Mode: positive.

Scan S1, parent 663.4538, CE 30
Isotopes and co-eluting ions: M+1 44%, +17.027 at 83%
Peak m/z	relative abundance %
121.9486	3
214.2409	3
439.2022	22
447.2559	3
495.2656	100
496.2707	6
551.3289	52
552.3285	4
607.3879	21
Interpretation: [M+H]+ of C42H63O4P, probably Tris(2,4-di-tert-butylphenyl)phosphate, CC(C)(C)c1ccc(OP(=O)(Oc2ccc(C(C)(C)C)cc2C(C)(C)C)Oc2ccc(C(C)(C)C)cc2C(C)(C)C)c(C(C)(C)C)c1. Class: Organic phosphoric acids and derivatives. Elutes at 18.0 min.
Ranked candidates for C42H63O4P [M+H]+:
Tris(2,4-di-tert-butylphenyl)phosphate, CC(C)(C)c1ccc(OP(=O)(Oc2ccc(C(C)(C)C)cc2C(C)(C)C)Oc2ccc(C(C)(C)C)cc2C(C)(C)C)c(C(C)(C)C)c1 (0.82)
other (0.18)
Fragment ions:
439.2022 C26H32O4P+
495.2656 C30H40O4P+
551.3289 C34H48O4P+

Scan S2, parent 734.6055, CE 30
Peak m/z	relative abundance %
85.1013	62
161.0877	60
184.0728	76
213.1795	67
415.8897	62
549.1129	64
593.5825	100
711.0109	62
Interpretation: Tentative composition C41H85NO7P+. Some main peaks are unassigned, so the spectrum may be mixed. The spectrum may be mixed. Elutes at 18.0 min.

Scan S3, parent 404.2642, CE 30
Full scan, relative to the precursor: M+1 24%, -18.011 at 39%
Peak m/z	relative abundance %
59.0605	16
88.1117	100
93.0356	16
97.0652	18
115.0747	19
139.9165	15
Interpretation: Tentative composition C20H38NO7+. This scan alone may not settle the call. Elutes at 18.0 min.
Fragment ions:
88.1117 C5H14N+
97.0652 C6H9O+
115.0747 C6H11O2+

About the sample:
Instrument: Thermo Orbitrap ID-X Tribrid
Sample: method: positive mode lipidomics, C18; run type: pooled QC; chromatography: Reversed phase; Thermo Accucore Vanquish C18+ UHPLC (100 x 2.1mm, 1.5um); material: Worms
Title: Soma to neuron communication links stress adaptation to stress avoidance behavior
